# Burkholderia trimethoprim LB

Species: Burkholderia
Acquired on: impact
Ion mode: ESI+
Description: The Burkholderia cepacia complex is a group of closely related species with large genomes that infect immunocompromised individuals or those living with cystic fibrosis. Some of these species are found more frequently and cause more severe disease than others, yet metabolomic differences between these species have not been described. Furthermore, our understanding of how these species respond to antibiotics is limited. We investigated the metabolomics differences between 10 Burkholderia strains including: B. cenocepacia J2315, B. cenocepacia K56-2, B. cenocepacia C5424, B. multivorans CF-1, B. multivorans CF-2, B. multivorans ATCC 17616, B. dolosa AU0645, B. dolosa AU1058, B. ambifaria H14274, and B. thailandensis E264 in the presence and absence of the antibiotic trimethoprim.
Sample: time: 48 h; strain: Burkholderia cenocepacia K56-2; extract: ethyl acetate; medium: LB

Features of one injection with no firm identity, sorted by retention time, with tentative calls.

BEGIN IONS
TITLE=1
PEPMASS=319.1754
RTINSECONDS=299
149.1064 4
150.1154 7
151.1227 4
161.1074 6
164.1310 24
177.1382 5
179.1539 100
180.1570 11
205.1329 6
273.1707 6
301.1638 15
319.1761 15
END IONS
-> Ion C16H23N4O3+, likely [M+H]+ of C16H22N4O3; structure open.
Annotated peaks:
  149.1064 C9H13N2+
  151.1227 C9H15N2+
  161.1074 C10H13N2+
  164.1310 C10H16N2+•
  177.1382 C11H17N2+
  179.1539 C11H19N2+
  205.1329 C12H17N2O+
  273.1707 C15H21N4O+ (CH2O2 lost)
  301.1638 C16H21N4O2+ (H2O lost)
  319.1761 C16H23N4O3+ (precursor)

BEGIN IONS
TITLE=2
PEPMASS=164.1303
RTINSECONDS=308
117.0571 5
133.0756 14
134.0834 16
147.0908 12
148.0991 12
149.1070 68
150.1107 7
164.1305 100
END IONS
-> Low-mass fragments fit 149.1070 C9H13N2+. No formula scored well. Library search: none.

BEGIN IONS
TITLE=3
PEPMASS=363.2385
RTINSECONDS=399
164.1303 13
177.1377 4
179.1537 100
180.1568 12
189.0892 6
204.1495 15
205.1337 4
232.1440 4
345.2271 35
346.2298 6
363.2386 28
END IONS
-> Tentative composition C19H31N4O3+.
Annotated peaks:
  164.1303 C10H16N2+•
  177.1377 C11H17N2+
  179.1537 C11H19N2+
  204.1495 C12H18N3+
  205.1337 C12H17N2O+
  232.1440 C13H18N3O+
  345.2271 C19H29N4O2+ (H2O lost)
  363.2386 C19H31N4O3+ (precursor)

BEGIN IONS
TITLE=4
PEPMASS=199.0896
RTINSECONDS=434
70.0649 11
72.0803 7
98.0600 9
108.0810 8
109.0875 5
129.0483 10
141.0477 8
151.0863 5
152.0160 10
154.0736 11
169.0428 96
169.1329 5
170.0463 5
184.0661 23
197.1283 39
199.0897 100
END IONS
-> Ion C9H15N2OS+, likely [M+H]+ of C9H14N2OS; structure open.
Annotated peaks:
  70.0649 C4H8N+
  72.0803 C4H10N+
  98.0600 C5H8NO+
  108.0810 C7H10N+ (C2H5NOS lost)
  129.0483 C5H9N2S+ (C4H6O lost)
  141.0477 C6H9N2S+ (C3H6O lost)
  151.0863 C8H11N2O+ (CH4S lost)
  169.0428 C7H9N2OS+ (C2H6 lost)
  184.0661 C8H12N2OS+•
  199.0897 C9H15N2OS+ (precursor)

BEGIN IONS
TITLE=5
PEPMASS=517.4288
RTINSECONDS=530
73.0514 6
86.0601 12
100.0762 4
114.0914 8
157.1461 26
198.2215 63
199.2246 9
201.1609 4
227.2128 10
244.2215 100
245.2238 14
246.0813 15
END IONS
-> Low-mass fragments fit 114.0914 C6H12NO+, 86.0601 C4H8NO+. No formula scored well. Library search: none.

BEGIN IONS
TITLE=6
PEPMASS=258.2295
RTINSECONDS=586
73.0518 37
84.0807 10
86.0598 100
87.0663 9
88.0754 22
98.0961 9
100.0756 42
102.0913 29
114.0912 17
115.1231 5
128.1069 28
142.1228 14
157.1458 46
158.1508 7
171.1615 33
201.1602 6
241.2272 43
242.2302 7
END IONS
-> No formula scored well. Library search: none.

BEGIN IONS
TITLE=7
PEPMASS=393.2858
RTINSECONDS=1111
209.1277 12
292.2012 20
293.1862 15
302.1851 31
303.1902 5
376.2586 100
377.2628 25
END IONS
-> Tentatively CC(C)(C)C(=O)Nc1cc(NC(=O)C(C)(C)C)cc(NC(=O)C(C)(C)C)c1 or a related isomer (C21H33N3O3, [M+NH4]+). Class: Benzene and substituted derivatives.
Annotated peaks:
  209.1277 C11H17N2O2+
  292.2012 C16H26N3O2+
  293.1862 C16H25N2O3+
  376.2586 C21H34N3O3+ (NH3 lost)
Possible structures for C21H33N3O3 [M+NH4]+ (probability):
  CC(C)(C)C(=O)Nc1cc(NC(=O)C(C)(C)C)cc(NC(=O)C(C)(C)C)c1 (39%)
  N-[3,5-bis(2-methylbutanoylamino)phenyl]-2-methylbutanamide, CCC(C)C(=O)Nc1cc(NC(=O)C(C)CC)cc(NC(=O)C(C)CC)c1 (5%)
  not listed (56%)
